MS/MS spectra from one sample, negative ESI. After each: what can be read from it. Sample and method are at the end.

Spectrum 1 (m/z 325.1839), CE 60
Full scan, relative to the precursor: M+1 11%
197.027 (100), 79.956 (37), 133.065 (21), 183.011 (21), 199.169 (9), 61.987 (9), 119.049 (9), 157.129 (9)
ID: Tentative composition C18H29O3S-. This scan alone may not settle the call. Retention 11.4 min.

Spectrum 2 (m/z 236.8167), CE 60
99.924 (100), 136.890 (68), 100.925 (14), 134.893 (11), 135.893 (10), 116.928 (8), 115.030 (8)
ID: Likely inorganic or metal-containing ion. Confidence 0.80. Retention 11.8 min.

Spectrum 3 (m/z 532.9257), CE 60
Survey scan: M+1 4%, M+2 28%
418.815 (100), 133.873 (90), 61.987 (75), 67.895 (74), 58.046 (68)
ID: Likely inorganic or metal-containing ion. Confidence 0.65. Retention 11.8 min.

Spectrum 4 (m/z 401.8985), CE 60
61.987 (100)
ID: Likely inorganic or metal-containing ion. Confidence 0.65. Retention 12.2 min.

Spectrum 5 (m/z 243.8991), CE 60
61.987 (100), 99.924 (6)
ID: Likely inorganic or metal-containing ion. Confidence 0.65. Retention 12.8 min.

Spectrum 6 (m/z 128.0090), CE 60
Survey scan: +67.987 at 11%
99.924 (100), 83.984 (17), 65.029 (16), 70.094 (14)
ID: Likely inorganic or metal-containing ion. Confidence 0.65. Retention 13.0 min.

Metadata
MS platform: Thermo Q Exactive Orbitrap
This injection: run type: pooled QC; duration: 2 weeks; material: Feces; chromatography: Reversed phase; ACQUITY UPLC HSS T3 (100 x 2.1mm, 1.8um)
Title: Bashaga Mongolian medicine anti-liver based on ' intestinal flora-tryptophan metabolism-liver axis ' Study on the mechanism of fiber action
